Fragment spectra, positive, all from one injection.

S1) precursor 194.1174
(57.070 56) (C4H9+ (C7H7NO2 lost));
(58.066 182) (C3H8N+ (C8H8O2 lost));
(71.952 51);
(95.085 28) (C7H11+ (C4H5NO2 lost));
(109.101 92) (C8H13+ (C3H3NO2 lost));
(135.044 577) (C8H7O2+ (C3H9N lost));
(167.144 23);
(194.118 999) (C11H16NO2+ precursor)
Call: Tentatively (4-carboxyphenyl)methyl-trimethylazanium, C[N+](C)(C)Cc1ccc(C(=O)O)cc1 or a related isomer (C11H16NO2, [M]+). tR 286 s.
Possible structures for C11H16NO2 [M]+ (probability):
  (4-carboxyphenyl)methyl-trimethylazanium, C[N+](C)(C)Cc1ccc(C(=O)O)cc1, p=0.40
  something else, p=0.60

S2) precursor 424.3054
(109.102 42) (C8H13+);
(135.116 43) (C10H15+);
(335.236 103) (C24H31O+ (H11NO4 lost));
(353.247 286) (C24H33O2+ (H9NO3 lost));
(371.258 999) (C24H35O3+ (2 H2O + NH3 lost));
(372.263 43)
Call: Likely 3-Dehydrocholic acid, CC(CCC(=O)O)C1CCC2C3C(O)CC4CC(=O)CCC4(C)C3CC(O)C12C or a close isomer (C24H38O5, [M+NH4]+). Likely class: Steroids and steroid derivatives. tR 253 s.
Possible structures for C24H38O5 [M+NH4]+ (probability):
  3-Dehydrocholic acid, CC(CCC(=O)O)C1CCC2C3C(O)CC4CC(=O)CCC4(C)C3CC(O)C12C, p=0.38
  something else, p=0.62

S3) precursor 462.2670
(126.022 999) (C2H8NO3S+);
(159.117 278) (C12H15+);
(199.148 283) (C15H19+);
(208.064 279) (C7H14NO4S+);
(209.133 470) (C16H17+);
(213.164 254) (C16H21+);
(227.143 399) (C16H19O+);
(319.242 536) (C24H31+ (C2H9NO4S lost));
(337.253 752) (C24H33O+ (C2H7NO3S lost));
(462.267 726) (C26H40NO4S+ precursor)
Call: Ion formula probably C26H40NO4S+. tR 270 s.

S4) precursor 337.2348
(83.093 27);
(85.070 27);
(91.912 29);
(132.960 32);
(163.061 30);
(209.133 71);
(319.224 355) (C18H32NaO3+ (H2O lost));
(337.233 999) (C18H34NaO4+ precursor)
Call: Ion formula probably C18H34NaO4+. tR 290 s.

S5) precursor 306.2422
(52.954 17);
(57.075 20);
(80.050 233) (C5H6N+);
(83.086 20) (C6H11+);
(124.847 24);
(147.044 197) (C9H7O2+ (C10H25N lost));
(167.994 100);
(169.100 27);
(306.242 999) (C19H32NO2+ precursor)
Call: Ion C19H32NO2+, likely [M]+ of C19H32NO2; structure open. tR 265 s.
Possible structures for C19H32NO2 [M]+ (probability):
  14-pyridin-1-ium-1-yltetradecanoic acid, O=C(O)CCCCCCCCCCCCC[n+]1ccccc1, p=0.50
  something else, p=0.50

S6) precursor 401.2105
(71.086 282) (C5H11+);
(76.022 333) (C2H6NS+);
(81.070 310) (C6H9+);
(155.143 485) (C10H19O+);
(162.022 545) (C5H8NO3S+);
(179.049 553);
(222.185 999) (C14H24NO+ (C5H9NO4S lost));
(223.170 247) (C14H23O2+ (C5H10N2O3S lost));
(280.173 478) (C16H26NOS+ (C3H7NO4 lost));
(308.168 723) (C17H26NO2S+ (C2H7NO3 lost))
Call: Ion C19H33N2O5S+, likely [M+H]+ of C19H32N2O5S; structure open. tR 285 s.

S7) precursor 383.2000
(222.185 999) (C14H24NO+ (C5H7NO3S lost));
(223.188 43);
(262.180 117) (C16H24NO2+ (C3H7NO2S lost));
(280.173 282) (C16H26NOS+ (C3H5NO3 lost));
(308.168 440) (C17H26NO2S+ (C2H5NO2 lost))
Call: Ion formula probably C19H31N2O4S+. This ion alone may not settle the call. tR 285 s.

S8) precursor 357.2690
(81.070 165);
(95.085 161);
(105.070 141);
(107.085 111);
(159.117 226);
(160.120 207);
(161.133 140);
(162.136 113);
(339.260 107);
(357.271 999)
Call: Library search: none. No formula scored well. Mass differences fit H2O to 339.260. By mass alone: 107.085 C8H11+, 105.070 C8H9+, 95.085 C7H11+, 81.070 C6H9+. tR 282 s.

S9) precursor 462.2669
(126.022 999) (C2H8NO3S+);
(133.101 187) (C10H13+);
(208.064 332) (C7H14NO4S+);
(209.132 453) (C16H17+);
(213.164 200) (C16H21+);
(227.144 297) (C16H19O+);
(227.179 207) (C17H23+);
(319.242 448) (C24H31+ (C2H9NO4S lost));
(337.253 771) (C24H33O+ (C2H7NO3S lost));
(462.268 628) (C26H40NO4S+ precursor)
Call: Ion formula probably C26H40NO4S+. tR 301 s.

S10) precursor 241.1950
(105.070 68) (C8H9+ (C10H16 lost));
(131.086 118) (C10H11+ (C8H14 lost));
(145.101 141) (C11H13+ (C7H12 lost));
(147.117 69) (C11H15+ (C7H10 lost));
(159.117 79) (C12H15+ (C6H10 lost));
(171.117 60) (C13H15+ (C5H10 lost));
(185.133 110) (C14H17+ (C4H8 lost));
(199.148 70) (C15H19+ (C3H6 lost));
(223.148 64);
(241.195 999) (C18H25+ precursor)
Call: Ion C18H25+, likely [M+H-2H2O]+ of C18H28O2; structure open. tR 270 s.
Possible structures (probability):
  19 norandrosterone, CC12CCC3C4CCC(O)CC4CCC3C1CCC2=O as [M+H-2H2O]+, p=0.26
  CC1=C2CCC3C4=C(CCC3C2CC1)CC(O)CC4 as [M+H-H2O]+, p=0.08
  CC12CCC3C4=C(CCCC4)CCC3C1CCC2=O as [M+H-H2O]+, p=0.03
  something else, p=0.63

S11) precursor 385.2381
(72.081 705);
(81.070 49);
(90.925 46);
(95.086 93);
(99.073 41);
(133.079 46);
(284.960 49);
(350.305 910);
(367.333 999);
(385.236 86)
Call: The ion is C24H33O4+. This scan alone may not settle the call. Much of the strong signal is not assigned to this ion. tR 292 s.

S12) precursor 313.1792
(81.070 175) (C6H9+);
(81.892 132);
(91.911 208);
(95.086 270) (C7H11+);
(109.101 233) (C8H13+);
(159.081 742) (C11H11O+ (C9H14O2 lost));
(171.117 283) (C13H15+ (C7H10O3 lost));
(173.872 162);
(313.179 999) (C20H25O3+ precursor)
Call: Ion C20H25O3+, likely [M+H]+ of C20H24O3; structure open. tR 278 s.
Possible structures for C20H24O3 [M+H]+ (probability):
  C#COC1(O)CCC2C3CCc4cc(O)ccc4C3CCC21C, p=0.11
  CC12CCC3c4ccc(O)cc4CCC3C1C=CC21OCCO1, p=0.07
  COC(=O)C1=CCC2C3CCc4cc(O)ccc4C3CCC12C, p=0.05
  something else, p=0.77

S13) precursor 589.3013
(299.140 88) (C17H19N2O3+);
(333.185 283) (C23H25O2+);
(346.192 563) (C22H24N3O+);
(348.207 373) (C22H26N3O+);
(405.206 89) (C26H29O4+ (C7H12N4O2 lost));
(406.213 287) (C24H28N3O3+ (C9H13NO3 lost));
(421.236 182);
(464.219 999) (C26H30N3O5+ (C7H11NO lost));
(465.224 432);
(466.232 192) (C26H32N3O5+ (C7H9NO lost))
Call: Ion C33H41N4O6+, likely [M+H]+ of C33H40N4O6; structure open. tR 259 s.
Possible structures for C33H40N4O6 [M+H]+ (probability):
  CC=C1C(=CC2=NC(=Cc3[nH]c(CC4NC(=O)C(CC)=C4C)c(C)c3CCC(=O)O)C(CCC(=O)O)=C2C)NC(=O)C1C (in silico), p=0.13
  something else, p=0.87

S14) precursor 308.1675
(154.032 79) (C7H8NOS+ (C10H18O lost));
(222.185 999) (C14H24NO+ (C3H2OS lost));
(223.189 45);
(262.180 131) (C16H24NO2+ (CH2S lost));
(280.174 281) (C16H26NOS+ (CO lost));
(308.168 618) (C17H26NO2S+ precursor)
Call: Ion formula probably C17H26NO2S+. This ion alone may not settle the call. tR 285 s.

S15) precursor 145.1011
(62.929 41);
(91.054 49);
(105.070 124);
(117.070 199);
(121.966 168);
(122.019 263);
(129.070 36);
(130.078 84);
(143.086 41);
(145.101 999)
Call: The ion is C11H13+. This scan alone may not settle the call. tR 271 s.

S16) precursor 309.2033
(145.101 76) (C11H13+ (C5H17NaO4 lost));
(147.117 41) (C11H15+ (C5H15NaO4 lost));
(159.117 107) (C12H15+ (C4H15NaO4 lost));
(161.132 113) (C12H17+ (C4H13NaO4 lost));
(173.133 42) (C13H17+ (C3H13NaO4 lost));
(185.133 81) (C14H17+ (C2H13NaO4 lost));
(199.148 137) (C15H19+ (CH11NaO4 lost));
(201.164 44) (C15H21+ (CH9NaO4 lost));
(213.164 80) (C16H21+ (H9NaO4 lost));
(309.203 999) (C16H30NaO4+ precursor)
Call: Ion formula probably C16H30NaO4+. tR 281 s.

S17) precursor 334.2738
(69.070 10) (C5H9+);
(80.050 255) (C5H6N+);
(91.912 14);
(255.065 21);
(334.274 999) (C21H36NO2+ precursor)
Call: Likely 16-pyridin-1-ium-1-ylhexadecanoic acid, O=C(O)CCCCCCCCCCCCCCC[n+]1ccccc1 or a close isomer (C21H36NO2, [M]+). tR 301 s.
Possible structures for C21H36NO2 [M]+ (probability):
  16-pyridin-1-ium-1-ylhexadecanoic acid, O=C(O)CCCCCCCCCCCCCCC[n+]1ccccc1, p=0.71
  something else, p=0.29

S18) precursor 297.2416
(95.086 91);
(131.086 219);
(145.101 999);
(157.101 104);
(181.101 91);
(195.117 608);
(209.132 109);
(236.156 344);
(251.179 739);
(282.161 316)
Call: The ion is C18H33O3+. This scan alone may not settle the call. tR 262 s.

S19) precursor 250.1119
(69.070 157) (C5H9+ (C6H7N5S lost));
(182.050 999) (C6H8N5S+ (C5H8 lost));
(194.050 155) (C7H8N5S+ (C4H8 lost));
(250.112 431) (C11H16N5S+ precursor)
Call: [M+H]+ of C11H15N5S; best candidate, uncertain: N-(3-methylbut-2-enyl)-2-methylsulfanyl-7H-purin-6-amine, CSc1nc(NCC=C(C)C)c2[nH]cnc2n1. tR 252 s.
Possible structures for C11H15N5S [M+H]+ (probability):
  N-(3-methylbut-2-enyl)-2-methylsulfanyl-7H-purin-6-amine, CSc1nc(NCC=C(C)C)c2[nH]cnc2n1, p=0.62
  something else, p=0.38

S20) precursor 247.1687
(105.070 345) (C8H9+ (C8H14O2 lost));
(119.086 352) (C9H11+ (C7H12O2 lost));
(133.101 264) (C10H13+ (C6H10O2 lost));
(145.101 246) (C11H13+ (C5H10O2 lost));
(147.117 428) (C11H15+ (C5H8O2 lost));
(187.149 409) (C14H19+ (C2H4O2 lost));
(215.120 749);
(224.125 600);
(229.159 256) (C16H21O+ (H2O lost));
(247.170 999) (C16H23O2+ precursor)
Call: The ion is C16H23O2+. tR 280 s.

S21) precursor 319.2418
(121.101 58) (C9H13+ (C15H18 lost));
(159.117 141) (C12H15+ (C12H16 lost));
(185.132 56) (C14H17+ (C10H14 lost));
(209.133 157) (C16H17+ (C8H14 lost));
(211.148 89) (C16H19+ (C8H12 lost));
(223.148 173) (C17H19+ (C7H12 lost));
(237.164 71) (C18H21+ (C6H10 lost));
(249.164 65) (C19H21+ (C5H10 lost));
(263.179 129) (C20H23+ (C4H8 lost));
(319.242 999) (C24H31+ precursor)
Call: Ion formula probably C24H31+. tR 269 s.

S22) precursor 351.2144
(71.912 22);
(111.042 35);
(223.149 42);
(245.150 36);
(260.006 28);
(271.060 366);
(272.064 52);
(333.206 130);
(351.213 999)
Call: Ion formula probably C18H32NaO5+. This scan alone may not settle the call. tR 268 s.

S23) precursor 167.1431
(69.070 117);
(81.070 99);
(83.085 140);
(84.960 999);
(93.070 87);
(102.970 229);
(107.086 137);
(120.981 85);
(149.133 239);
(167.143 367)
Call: The ion is C11H19O+. tR 266 s.

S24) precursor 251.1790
(67.997 63);
(91.913 143);
(145.029 100);
(152.846 75);
(177.055 424);
(187.149 87);
(195.117 848) (C15H15+ (C4H8 lost));
(251.180 999) (C19H23+ precursor)
Call: The ion is C19H23+. This scan alone may not settle the call. tR 263 s.

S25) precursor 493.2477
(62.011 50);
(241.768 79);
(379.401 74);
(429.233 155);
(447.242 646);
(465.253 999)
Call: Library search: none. Candidate ion formulas, none certain: C32H33N2O3+ (score 0.84, explains 81%). If right, neutral C32H32N2O3, [M+H]+. If C32H33N2O3+: peaks explained: 465.253 C31H33N2O2+, 447.242 C31H31N2O+, 429.233 C31H29N2+. Mass differences fit CO to 465.253, CH2O2 to 447.242, CH2O2 + H2O to 429.233. tR 280 s.

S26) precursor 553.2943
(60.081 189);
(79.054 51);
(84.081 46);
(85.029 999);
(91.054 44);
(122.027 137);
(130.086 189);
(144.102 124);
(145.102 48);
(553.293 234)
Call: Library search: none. Candidate ion formulas, none certain: C28H45N2O7S+ (score 0.58, explains 97%). If C28H45N2O7S+: fragments: 145.102 C11H13+, 144.102 C7H14NO2+, 130.086 C6H12NO2+, 122.027 C3H8NO2S+, 91.054 C7H7+, 85.029 C4H5O2+, 84.081 C5H10N+, 79.054 C6H7+, 60.081 C3H10N+. tR 282 s.

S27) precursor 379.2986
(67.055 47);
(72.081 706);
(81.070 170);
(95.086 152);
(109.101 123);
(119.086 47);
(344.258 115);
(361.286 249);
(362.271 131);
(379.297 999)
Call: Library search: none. No formula scored well. By mass alone: 119.086 C9H11+, 109.101 C8H13+, 95.086 C7H11+, 81.070 C6H9+, 72.081 C4H10N+, 67.055 C5H7+. tR 268 s.

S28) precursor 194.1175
(58.066 233) (C3H8N+ (C8H8O2 lost));
(71.952 25);
(135.044 573) (C8H7O2+ (C3H9N lost));
(194.118 999) (C11H16NO2+ precursor)
Call: [M]+ of C11H16NO2; best candidate, uncertain: (4-carboxyphenyl)methyl-trimethylazanium, C[N+](C)(C)Cc1ccc(C(=O)O)cc1. tR 253 s.
Possible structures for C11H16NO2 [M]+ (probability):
  (4-carboxyphenyl)methyl-trimethylazanium, C[N+](C)(C)Cc1ccc(C(=O)O)cc1, p=0.58
  (3-carboxyphenyl)methyl-trimethylazanium, C[N+](C)(C)Cc1cccc(C(=O)O)c1, p=0.06
  something else, p=0.36

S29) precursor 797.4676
(85.029 309) (C4H5O2+);
(95.086 404) (C7H11+);
(109.101 402) (C8H13+);
(141.018 999) (C6H5O4+);
(149.133 263) (C11H17+);
(163.060 229) (C6H11O5+);
(189.164 231) (C14H21+);
(203.180 413) (C15H23+);
(423.363 444) (C30H47O+);
(441.373 252) (C30H49O2+)
Call: Tentatively Soyasaponin III, CC1(C)CC(O)C2(C)CCC3(C)C(=CCC4C5(C)CCC(OC6OC(C(=O)O)C(O)C(O)C6OC6OC(CO)C(O)C(O)C6O)C(C)(CO)C5CCC43C)C2C1 or a related isomer (C42H68O14, [M+H]+). tR 298 s.
Possible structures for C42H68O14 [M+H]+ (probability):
  Soyasaponin III, CC1(C)CC(O)C2(C)CCC3(C)C(=CCC4C5(C)CCC(OC6OC(C(=O)O)C(O)C(O)C6OC6OC(CO)C(O)C(O)C6O)C(C)(CO)C5CCC43C)C2C1, p=0.29
  something else, p=0.71

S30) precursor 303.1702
(91.912 58);
(124.076 74) (C7H10NO+ (C10H13NO2 lost));
(152.816 62);
(166.086 98) (C9H12NO2+ (C8H11NO lost));
(166.989 53);
(167.851 50);
(180.102 313) (C10H14NO2+ (C7H9NO lost));
(230.139 61);
(243.149 916) (C15H19N2O+ (C2H4O2 lost));
(303.169 999) (C17H23N2O3+ precursor)
Call: Ion C17H23N2O3+, likely [M+H]+ of C17H22N2O3; structure open. tR 273 s.
Possible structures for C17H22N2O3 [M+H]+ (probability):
  CCC1=C(C)C(=O)NC1=Cc1[nH]c(C)c(CCC(=O)O)c1C, p=0.17
  CCC1=C(C)C(=O)NC1=Cc1[nH]c(C)c(CC(=O)OC)c1C, p=0.04
  C=CC1=C(C)C(Cc2[nH]cc(CCC(=O)OC)c2C)NC1=O, p=0.04
  something else, p=0.75

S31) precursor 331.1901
(59.050 61) (C3H7O+);
(145.065 60) (C10H9O+ (C10H18O3 lost));
(147.117 159) (C11H15+ (C9H12O4 lost));
(157.101 57) (C12H13+ (C8H14O4 lost));
(159.081 50) (C11H11O+ (C9H16O3 lost));
(193.123 217) (C12H17O2+ (C8H10O2 lost));
(203.107 999) (C13H15O2+ (C7H12O2 lost));
(228.048 54);
(285.186 235) (C19H25O2+ (CH2O2 lost));
(331.190 764) (C20H27O4+ precursor)
Call: The ion is C20H27O4+. This scan alone may not settle the call. tR 277 s.

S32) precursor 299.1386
(69.900 31);
(112.855 27);
(239.118 39) (C15H15N2O+ (C2H4O2 lost));
(271.144 196) (C16H19N2O2+ (CO lost));
(281.227 61);
(299.139 999) (C17H19N2O3+ precursor)
Call: Ion C17H19N2O3+, likely [M+H]+ of C17H18N2O3; structure open. tR 291 s.
Possible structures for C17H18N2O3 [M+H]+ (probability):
  methyl 1-(8-formylquinolin-6-yl)piperidine-2-carboxylate, COC(=O)C1CCCCN1c1cc(C=O)c2ncccc2c1, p=0.22
  something else, p=0.78

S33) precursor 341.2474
(133.102 56) (C10H13+);
(135.117 55) (C10H15+);
(145.101 70) (C11H13+ (C12H20O2 lost));
(171.117 110) (C13H15+ (C10H18O2 lost));
(185.133 59) (C14H17+ (C9H16O2 lost));
(199.149 112) (C15H19+ (C8H14O2 lost));
(281.226 123) (C21H29+ (C2H4O2 lost));
(300.195 133);
(323.235 63);
(341.247 999) (C23H33O2+ precursor)
Call: Ion formula probably C23H33O2+. tR 273 s.

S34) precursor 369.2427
(95.086 70) (C7H11+);
(145.102 72) (C11H13+);
(208.170 271);
(209.132 243) (C16H17+ (C8H16O3 lost));
(223.148 86) (C17H19+ (C7H14O3 lost));
(227.144 170) (C16H19O+ (C8H14O2 lost));
(294.151 71);
(333.221 189) (C24H29O+ (2 H2O lost));
(351.233 552) (C24H31O2+ (H2O lost));
(369.242 999) (C24H33O3+ precursor)
Call: Ion formula probably C24H33O3+. tR 267 s.

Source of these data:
Organism: Mus musculus
Acquired on: Q Exactive
Sample: time: day 48; social defeat: SHC; strain: C57BL/6N; treatment: heat-killed Mycobacterium vaccae immunization (vs vehicle); material: feces; setting: chronic disruption of rhythms; latitude and longitude as deposited: 40.10 N, 107.25 W; method: C18 reverse phase, positive mode, Q Exactive
Study: ONR Primary - Stool
MassIVE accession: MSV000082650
